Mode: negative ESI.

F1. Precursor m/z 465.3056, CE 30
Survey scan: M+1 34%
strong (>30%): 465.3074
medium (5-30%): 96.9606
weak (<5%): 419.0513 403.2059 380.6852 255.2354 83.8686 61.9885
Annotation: Composition C27H45O4S-; not identified further. It comes off at 405 s.

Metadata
Instrument: Thermo Orbitrap Exploris 120
Group: thermophile
Method: negative ion mode
Strain: isolate CR2
Material: sterilized milk culture
Treatment: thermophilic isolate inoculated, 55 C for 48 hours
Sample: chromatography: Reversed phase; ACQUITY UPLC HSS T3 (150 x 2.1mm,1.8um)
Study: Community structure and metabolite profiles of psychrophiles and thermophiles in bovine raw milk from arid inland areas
